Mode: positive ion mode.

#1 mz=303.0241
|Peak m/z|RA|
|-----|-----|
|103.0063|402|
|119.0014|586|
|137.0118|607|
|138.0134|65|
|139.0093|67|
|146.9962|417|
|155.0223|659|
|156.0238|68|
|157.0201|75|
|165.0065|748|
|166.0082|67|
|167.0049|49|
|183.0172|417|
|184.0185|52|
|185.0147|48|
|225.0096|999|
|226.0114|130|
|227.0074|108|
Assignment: Candidate ion formulas, none certain: C11H9F2N2O4S+ (score 0.13, explains 100%). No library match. It comes off at 0.4 min.

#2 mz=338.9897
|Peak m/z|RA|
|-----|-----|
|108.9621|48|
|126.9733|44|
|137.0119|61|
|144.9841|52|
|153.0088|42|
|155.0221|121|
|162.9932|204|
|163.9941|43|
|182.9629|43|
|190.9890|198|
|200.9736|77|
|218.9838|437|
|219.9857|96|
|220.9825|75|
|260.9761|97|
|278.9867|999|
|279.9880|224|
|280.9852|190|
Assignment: Reads as inorganic or metal-containing ion. It comes off at 0.4 min.

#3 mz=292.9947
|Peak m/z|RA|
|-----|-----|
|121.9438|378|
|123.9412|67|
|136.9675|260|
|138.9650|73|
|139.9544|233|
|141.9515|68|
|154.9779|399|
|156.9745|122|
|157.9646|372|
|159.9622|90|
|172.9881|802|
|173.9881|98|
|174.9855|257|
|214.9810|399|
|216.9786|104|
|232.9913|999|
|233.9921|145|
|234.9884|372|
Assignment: Reads as inorganic or metal-containing ion. It comes off at 0.5 min.

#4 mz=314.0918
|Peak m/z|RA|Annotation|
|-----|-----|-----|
|97.0287|384|C5H5O2+|
|118.1225|184||
|119.0358|39||
|136.0618|999||
|137.0634|62||
|164.0535|52|C9H10NS+ (C2H6N4O4 lost)|
|296.0810|31||
|314.0897|53|C11H16N5O4S+ precursor|
Assignment: [M+H]+ of C11H15N5O4S, probably 5'-Deoxy-5'-(methylsulfinyl)adenosine, C[S+]([O-])CC1OC(n2cnc3c(N)ncnc32)C(O)C1O. Class: 5'-deoxyribonucleosides. It comes off at 0.5 min.
Ranked candidates for C11H15N5O4S [M+H]+: 5'-Deoxy-5'-(methylsulfinyl)adenosine, C[S+]([O-])CC1OC(n2cnc3c(N)ncnc32)C(O)C1O: 0.71; other: 0.29

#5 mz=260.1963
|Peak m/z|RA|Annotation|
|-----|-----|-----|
|84.0811|999|C5H10N+ (C7H16N2O3 lost)|
|85.0817|50||
|86.0962|63|C5H12N+ (C7H14N2O3 lost)|
|91.0536|123|C7H7+ (C5H19N3O3 lost)|
|95.0507|50||
|107.0625|28||
|119.0496|39||
|129.1031|73|C6H13N2O+ (C6H13NO2 lost)|
|136.0759|139|C8H10NO+ (C4H16N2O2 lost)|
|147.1129|72|C6H15N2O2+ (C6H11NO lost)|
|165.0559|122||
|182.0793|64||
|243.1705|42|C12H23N2O3+ (NH3 lost)|
|260.1945|44||
Assignment: [M+H]+ of C12H25N3O3; a weak lead is H-Lys-Leu-OH, CC(C)CC(NC(=O)C(N)CCCCN)C(=O)O or something close to it. Class: Carboxylic acids and derivatives. It comes off at 0.7 min.

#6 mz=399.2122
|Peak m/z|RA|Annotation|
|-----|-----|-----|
|72.0806|21||
|92.0500|29||
|100.1123|819|C6H14N+|
|101.1150|42||
|120.0444|999|C7H6NO+|
|121.0477|60||
|162.0552|15||
|164.0703|184|C9H10NO2+|
|165.0744|14||
|282.0970|949|C13H16NO6+ (C6H15NO lost)|
|283.1004|100||
|284.1023|12||
|326.1237|136|C15H20NO7+ (C4H11N lost)|
|327.1260|16||
|399.2125|774|C19H31N2O7+ precursor|
Assignment: Tentatively CCN(CC)CCOC(=O)c1ccc(NC2OC(CO)C(O)C(O)C2O)cc1 (C19H30N2O7, [M+H]+). Class: Benzene and substituted derivatives. It comes off at 0.9 min.
Ranked candidates for C19H30N2O7 [M+H]+: CCN(CC)CCOC(=O)c1ccc(NC2OC(CO)C(O)C(O)C2O)cc1: 0.68; other: 0.32

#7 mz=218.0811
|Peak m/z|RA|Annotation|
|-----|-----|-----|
|79.0215|30||
|84.0804|28||
|103.0547|51|C8H7+ (C4H5NO3 lost)|
|128.0512|23||
|129.0573|20||
|130.0652|999|C9H8N+ (C3H4O3 lost)|
|131.0688|40||
|158.0599|770|C10H8NO+ (C2H4O2 lost)|
|159.0672|306||
|160.0717|20||
|174.0911|21||
|218.0804|362|C12H12NO3+ precursor|
Assignment: Likely formula C12H11NO3 ([M+H]+, ion C12H12NO3+). It comes off at 0.9 min.

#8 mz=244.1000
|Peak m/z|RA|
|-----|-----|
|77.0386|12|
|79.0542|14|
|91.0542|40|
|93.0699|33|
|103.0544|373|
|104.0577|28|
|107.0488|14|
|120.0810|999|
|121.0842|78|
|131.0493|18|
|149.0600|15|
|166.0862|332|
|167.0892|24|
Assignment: Candidate ion formulas, none certain: C11H18NO3S+ (score 0.86, explains 88%). Top candidate: [M+H]+ of C11H17NO3S. If C11H18NO3S+: assigned ions: 166.0862 C9H12NO2+, 120.0810 C8H10N+, 103.0544 C8H7+, 91.0542 C7H7+. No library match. It comes off at 1.2 min.

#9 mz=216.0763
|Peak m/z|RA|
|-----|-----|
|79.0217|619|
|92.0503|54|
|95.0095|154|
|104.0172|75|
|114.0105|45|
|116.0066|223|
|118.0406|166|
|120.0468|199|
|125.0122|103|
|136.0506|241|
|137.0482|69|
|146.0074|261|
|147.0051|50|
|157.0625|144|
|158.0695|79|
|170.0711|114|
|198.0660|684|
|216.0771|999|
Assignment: Best ion formula, uncertain: C11H10N3O2+. This spectrum alone may not be enough to confirm it. It comes off at 1.4 min.

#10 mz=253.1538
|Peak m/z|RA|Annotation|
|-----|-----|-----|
|72.0813|26||
|80.0498|109|C5H6N+ (C8H15NO3 lost)|
|100.1122|923|C6H14N+ (C7H7NO3 lost)|
|101.1162|38||
|108.0465|71||
|118.1217|14||
|120.0457|21||
|130.0654|81|C9H8N+ (C4H13NO3 lost)|
|136.0396|999|C7H6NO2+ (C6H15NO lost)|
|137.0430|57||
|158.0641|16||
|176.0714|68|C10H10NO2+ (C3H11NO lost)|
|180.0655|392|C9H10NO3+ (C4H11N lost)|
|181.0688|22||
|253.1549|33|C13H21N2O3+ precursor|
Assignment: Tentatively hydroxyprocaine, CCN(CC)CCOC(=O)c1ccc(N)cc1O (C13H20N2O3, [M+H]+). Class: Benzene and substituted derivatives. It comes off at 1.5 min.
Ranked candidates for C13H20N2O3 [M+H]+: hydroxyprocaine, CCN(CC)CCOC(=O)c1ccc(N)cc1O: 0.57; 1-(diethylamino)ethyl 4-amino-2-hydroxybenzoate, CCN(CC)C(C)OC(=O)c1ccc(N)cc1O: 0.04; other: 0.39

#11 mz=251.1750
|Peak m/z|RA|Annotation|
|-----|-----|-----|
|92.0496|156|C6H6N+ (C8H17NO2 lost)|
|100.1123|21||
|110.0602|20||
|120.0446|678|C7H6NO+ (C7H17NO lost)|
|121.0475|31||
|136.0399|28||
|164.0707|999|C9H10NO2+ (C5H13N lost)|
|165.0739|76||
|251.1746|18|C14H23N2O2+ precursor|
Assignment: Likely formula C14H22N2O2 ([M+H]+, ion C14H23N2O2+). Class: Benzene and substituted derivatives. It comes off at 1.5 min.
Ranked candidates: naepaine, CCCCCNCCOC(=O)c1ccc(N)cc1 as [M+H]+: 0.49; 2-(4-aminobenzoyl)oxyethyl-diethyl-methylazanium, CC[N+](C)(CC)CCOC(=O)c1ccc(N)cc1 as [M]+: 0.12; CC[N+](C)(CC)CCOC(=O)c1cccc(N)c1 as [M]+ (in silico): 0.04; other: 0.35

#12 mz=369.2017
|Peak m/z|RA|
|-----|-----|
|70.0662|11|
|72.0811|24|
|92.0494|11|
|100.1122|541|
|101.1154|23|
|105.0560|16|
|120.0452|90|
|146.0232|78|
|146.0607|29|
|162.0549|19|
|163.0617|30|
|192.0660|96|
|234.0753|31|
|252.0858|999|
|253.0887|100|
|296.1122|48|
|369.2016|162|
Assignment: Ion formula C18H29N2O6+; adduct and structure open. It comes off at 1.5 min.

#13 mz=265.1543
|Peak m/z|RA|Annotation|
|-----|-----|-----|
|65.0388|11||
|72.0814|28||
|92.0496|192|C6H6N+ (C8H15NO3 lost)|
|93.0536|17||
|100.1123|999|C6H14N+ (C8H7NO3 lost)|
|101.1160|50||
|110.0603|20||
|118.1237|12||
|120.0448|306|C7H6NO+ (C7H15NO2 lost)|
|121.0288|200|C7H5O2+ (C7H16N2O lost)|
|148.0397|465|C8H6NO2+ (C6H15NO lost)|
|149.0429|28||
|192.0656|891|C10H10NO3+ (C4H11N lost)|
|193.0690|52||
|265.1547|135|C14H21N2O3+ precursor|
Assignment: Tentatively 2-(diethylamino)ethyl 4-formamidobenzoate, CCN(CC)CCOC(=O)c1ccc(NC=O)cc1 (C14H20N2O3, [M+H]+). Class: Benzene and substituted derivatives. It comes off at 2.8 min.
Ranked candidates for C14H20N2O3 [M+H]+: 2-(diethylamino)ethyl 4-formamidobenzoate, CCN(CC)CCOC(=O)c1ccc(NC=O)cc1: 0.68; other: 0.32

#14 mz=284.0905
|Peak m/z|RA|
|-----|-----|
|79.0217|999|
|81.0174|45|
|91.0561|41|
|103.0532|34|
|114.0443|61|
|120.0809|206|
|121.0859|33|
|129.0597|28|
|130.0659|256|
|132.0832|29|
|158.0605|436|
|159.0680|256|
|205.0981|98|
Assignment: Small ions: 130.0659 C9H8N+, 120.0809 C8H10N+. No confident formula. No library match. It comes off at 3.0 min.

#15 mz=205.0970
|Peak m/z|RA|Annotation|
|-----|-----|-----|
|78.0134|22||
|79.0208|15||
|85.0398|17||
|91.0548|240|C7H7+ (C4H6N2O2 lost)|
|93.0695|18||
|103.0546|279|C8H7+ (C3H6N2O2 lost)|
|105.0452|48|C6H5N2+ (C5H8O2 lost)|
|114.0426|109||
|117.0589|17||
|120.0811|999|C8H10N+ (C3H3NO2 lost)|
|121.0851|72||
|131.0497|78|C9H7O+ (C2H6N2O lost)|
|132.0814|182|C9H10N+ (C2H3NO2 lost)|
|144.9872|24||
|148.0764|38||
|160.0769|20||
|177.1031|25||
|205.0973|24|C11H13N2O2+ precursor|
Assignment: [M+H]+ of C11H12N2O2; a weak lead is O=C1CNC(=O)C(Cc2ccccc2)N1 or something close to it. Class: Carboxylic acids and derivatives. It comes off at 3.0 min.
Ranked candidates for C11H12N2O2 [M+H]+: O=C1CNC(=O)C(Cc2ccccc2)N1: 0.56; other: 0.44

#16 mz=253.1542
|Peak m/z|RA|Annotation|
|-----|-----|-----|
|86.0965|18||
|92.0496|213|C6H6N+ (C7H15NO3 lost)|
|93.0527|12||
|116.1071|76|C6H14NO+ (C7H7NO2 lost)|
|120.0446|772|C7H6NO+ (C6H15NO2 lost)|
|121.0478|60||
|164.0707|999|C9H10NO2+ (C4H11NO lost)|
|165.0740|124||
|253.1542|18|C13H21N2O3+ precursor|
Assignment: Likely formula C13H20N2O3 ([M+H]+, ion C13H21N2O3+). Class: Benzene and substituted derivatives. It comes off at 3.1 min.
Ranked candidates for C13H20N2O3 [M+H]+: 2-(4-aminobenzoyl)oxy-N,N-diethylethanamine oxide, CC[N+]([O-])(CC)CCOC(=O)c1ccc(N)cc1 (in silico): 0.07; 2-[ethyl(2-hydroxyethyl)amino]ethyl 4-aminobenzoate, CCN(CCO)CCOC(=O)c1ccc(N)cc1: 0.04; other: 0.89

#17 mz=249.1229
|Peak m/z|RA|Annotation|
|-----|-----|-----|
|91.0548|791|C7H7+ benzyl/tropylium|
|92.0498|111|C6H6N+ (C7H11NO3 lost)|
|103.0550|100|C8H7+ (C5H10N2O3 lost)|
|110.0600|32||
|114.0431|63||
|115.0494|30||
|116.1064|41||
|120.0447|550|C7H6NO+ (C6H11NO2 lost)|
|120.0804|320|C8H10N+ (C5H7NO3 lost)|
|128.0496|37||
|130.0669|35||
|146.0618|64||
|164.0703|999|C9H10NO2+ (piece *N1CC(c2ccccc2)OC1=O)|
|175.0902|96||
|176.1082|45|C11H14NO+ (C2H3NO2 lost)|
|203.1182|195|C12H15N2O+ (CH2O2 lost)|
|205.0944|49||
|231.1135|32||
Assignment: [M+H]+ of C13H16N2O3, probably 2-oxo-5-phenyl-N-propyl-1,3-oxazolidine-3-carboxamide, CCCNC(=O)N1CC(c2ccccc2)OC1=O. Class: Azolidines. It comes off at 3.1 min.
Ranked candidates for C13H16N2O3 [M+H]+: 2-oxo-5-phenyl-N-propyl-1,3-oxazolidine-3-carboxamide, CCCNC(=O)N1CC(c2ccccc2)OC1=O: 0.72; 2-oxo-5-phenyl-N-propan-2-yl-1,3-oxazolidine-3-carboxamide, CC(C)NC(=O)N1CC(c2ccccc2)OC1=O: 0.03; other: 0.25

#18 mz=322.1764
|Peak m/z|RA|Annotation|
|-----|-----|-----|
|92.0497|78|C6H6N+|
|100.1124|999|C6H14N+|
|101.1143|34||
|118.1228|32||
|120.0445|777|C7H6NO+|
|121.0489|57||
|130.0672|31||
|144.0553|46|C8H6N3+ (C8H18O4 lost)|
|164.0703|205|C9H10NO2+ (C7H14N2O2 lost)|
|170.9584|30||
|205.0610|229|C10H9N2O3+ (C6H15NO lost)|
|206.0689|37||
|249.0858|195||
|250.0867|36||
|322.1779|161|C16H24N3O4+ precursor|
Assignment: Likely formula C16H23N3O4 ([M+H]+, ion C16H24N3O4+). Class: Benzene and substituted derivatives. It comes off at 3.2 min.

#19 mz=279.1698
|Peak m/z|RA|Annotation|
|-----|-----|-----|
|72.0806|33||
|92.0495|137|C6H6N+ (C9H17NO3 lost)|
|100.1122|999|C6H14N+ (piece *CCN(CC)CC)|
|101.1153|42||
|120.0445|940|C7H6NO+ (C8H17NO2 lost)|
|121.0289|82|C7H5O2+ (C8H18N2O lost)|
|121.0474|47||
|148.0375|12||
|162.0552|381|C9H8NO2+ (piece *C(=O)c1ccc(NC(C)=O)cc1)|
|163.0583|27||
|164.0715|49|C9H10NO2+ (piece *C(=O)c1ccc(NC(C)=O)cc1)|
|165.0547|30||
|192.0656|87|C10H10NO3+ (piece *COC(=O)c1ccc(NC(C)=O)cc1)|
|206.0812|559|C11H12NO3+ (piece *CCOC(=O)c1ccc(NC(C)=O)cc1)|
|207.0841|60||
|279.1689|120|C15H23N2O3+ precursor|
Assignment: [M+H]+ of C15H22N2O3, probably 2-(diethylamino)ethyl 4-acetamidobenzoate, CCN(CC)CCOC(=O)c1ccc(NC(C)=O)cc1. Class: Benzene and substituted derivatives. It comes off at 3.4 min.
Ranked candidates for C15H22N2O3 [M+H]+: 2-(diethylamino)ethyl 4-acetamidobenzoate, CCN(CC)CCOC(=O)c1ccc(NC(C)=O)cc1: 0.78; other: 0.22

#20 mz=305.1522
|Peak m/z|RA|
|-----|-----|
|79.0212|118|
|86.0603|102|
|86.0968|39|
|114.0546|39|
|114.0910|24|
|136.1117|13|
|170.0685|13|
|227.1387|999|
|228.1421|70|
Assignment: Candidate ion formulas, none certain: C13H25N2O4S+ (score 0.59, explains 100%). Top candidate: [M+H]+ of C13H24N2O4S. If C13H25N2O4S+: peaks explained: 227.1387 C11H19N2O3+, 86.0603 C4H8NO+, 79.0212 C2H7OS+. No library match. It comes off at 3.4 min.

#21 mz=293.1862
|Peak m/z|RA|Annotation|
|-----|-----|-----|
|72.0817|40||
|100.1125|501|C6H14N+ (C10H11NO3 lost)|
|101.1149|28||
|104.0491|35||
|105.0564|61||
|107.0491|87|C7H7O+ (C9H18N2O2 lost)|
|115.0547|185|C9H7+ (C7H18N2O3 lost)|
|119.0415|30||
|130.0668|59||
|132.0440|172|C8H6NO+ (C8H19NO2 lost)|
|142.0668|56||
|168.0683|234||
|169.0760|999||
|170.0800|63||
|176.0705|623|C10H10NO2+ (C6H15NO lost)|
|177.0748|37||
|220.0969|108|C12H14NO3+ (C4H11N lost)|
|275.1177|72||
Assignment: Likely formula C16H24N2O3 ([M+H]+, ion C16H25N2O3+). It comes off at 3.6 min.

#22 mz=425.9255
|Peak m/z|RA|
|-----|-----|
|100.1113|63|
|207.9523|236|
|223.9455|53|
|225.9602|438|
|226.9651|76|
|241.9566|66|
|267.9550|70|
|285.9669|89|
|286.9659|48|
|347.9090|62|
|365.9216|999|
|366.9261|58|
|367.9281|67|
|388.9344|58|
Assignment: Reads as inorganic or metal-containing ion. It comes off at 3.7 min.

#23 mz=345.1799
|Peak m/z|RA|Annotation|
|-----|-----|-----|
|72.0807|59|C4H10N+|
|81.0334|42|C5H5O+|
|86.0963|106|C5H12N+|
|100.1120|999|C6H14N+|
|120.0442|114|C7H6NO+|
|184.1096|43||
|189.9713|50||
|201.0784|185|C12H11NO2+•|
|228.0650|270|C13H10NO3+ (C6H15NO lost)|
|229.0742|61||
|233.0683|131|C12H11NO4+•|
|255.1006|45||
|272.0898|62||
|328.1164|55||
|345.1805|180|C19H25N2O4+ precursor|
Assignment: Likely formula C19H24N2O4 ([M+H]+, ion C19H25N2O4+). Class: Benzene and substituted derivatives. It comes off at 3.7 min.

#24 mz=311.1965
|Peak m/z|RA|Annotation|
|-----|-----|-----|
|72.0812|27||
|94.0545|14||
|100.1126|543|C6H14N+|
|101.1156|22||
|104.0481|19||
|105.0590|15||
|119.0746|39||
|130.0648|21||
|132.0450|221|C8H6NO+ (C8H21NO3 lost)|
|133.0451|21||
|176.0712|270||
|177.0738|15||
|194.0814|999|C10H12NO3+ (C6H15NO lost)|
|195.0862|55||
|220.0977|24||
|238.1061|110||
|311.1974|60|C16H27N2O4+ precursor|
Assignment: Tentatively 2-(diethylamino)ethyl 4-(2,3-dihydroxypropylamino)benzoate, CCN(CC)CCOC(=O)c1ccc(NCC(O)CO)cc1 (C16H26N2O4, [M+H]+). Class: Benzene and substituted derivatives. It comes off at 3.7 min.
Ranked candidates for C16H26N2O4 [M+H]+: 2-(diethylamino)ethyl 4-(2,3-dihydroxypropylamino)benzoate, CCN(CC)CCOC(=O)c1ccc(NCC(O)CO)cc1: 0.64; other: 0.36

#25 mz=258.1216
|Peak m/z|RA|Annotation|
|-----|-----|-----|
|68.0500|107|C4H6N+ (C10H10N2O2 lost)|
|79.0218|46||
|86.0603|286|C4H8NO+ (C10H8N2O lost)|
|91.0546|49|C7H7+ (C7H9N3O2 lost)|
|103.0543|160|C8H7+ (C6H9N3O2 lost)|
|120.0810|713|C8H10N+ (C6H6N2O2 lost)|
|121.0661|30||
|126.0398|28||
|130.0653|999|C9H8N+ (C5H8N2O2 lost)|
|131.0674|65||
|134.9577|120||
|152.9675|120||
|170.0654|30||
|170.0962|29||
|178.9457|40||
|187.1222|71||
|196.9553|107||
|215.1194|83|C13H15N2O+ (HNCO lost)|
Assignment: Best ion formula, uncertain: C14H16N3O2+. It comes off at 3.7 min.

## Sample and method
Acquired on: ESI-qQTOF Impact II
Method: positive mode UPLC-MS/MS
Extract: ethyl acetate crude extract
Run type: medium control
Medium: A1
Data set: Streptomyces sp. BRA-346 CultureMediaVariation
Tags: Marine Bacteria, Epoxyketone peptides, Proteasome inhibitors, Lipopeptides, Metabolomics, NP3_MS_Workflow
MassIVE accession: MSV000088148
